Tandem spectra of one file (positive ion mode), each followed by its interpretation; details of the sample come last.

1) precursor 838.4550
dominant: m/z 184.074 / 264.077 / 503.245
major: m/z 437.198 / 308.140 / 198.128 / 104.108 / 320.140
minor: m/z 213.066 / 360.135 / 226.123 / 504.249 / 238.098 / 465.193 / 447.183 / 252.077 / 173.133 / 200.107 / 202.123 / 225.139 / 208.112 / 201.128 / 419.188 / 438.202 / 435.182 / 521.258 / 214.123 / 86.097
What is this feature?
Fragments with one fitting formula: 104.108 C5H14NO+, 86.097 C5H12N+. Often a marker: 104.108 (choline); isomers are possible. Formula: undetermined. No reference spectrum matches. Eluted at 39.2 min.

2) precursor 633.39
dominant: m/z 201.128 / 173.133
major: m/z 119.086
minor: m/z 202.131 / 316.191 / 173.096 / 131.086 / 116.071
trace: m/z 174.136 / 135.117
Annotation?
Fragments with one fitting formula: 131.086 C10H11+, 119.086 C9H11+, 116.071 C5H10NO2+. Formula: undetermined. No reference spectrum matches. Eluted at 39.2 min.

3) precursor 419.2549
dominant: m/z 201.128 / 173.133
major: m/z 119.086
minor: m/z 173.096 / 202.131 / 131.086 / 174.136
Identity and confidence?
Fragments with one fitting formula: 131.086 C10H11+, 119.086 C9H11+. Formula: undetermined. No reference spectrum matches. Eluted at 39.2 min.

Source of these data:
Species: Aspergillus aculeatus
MS platform: Q Exactive
Project: FAC-MS A terreus
Tags: FAC-MS
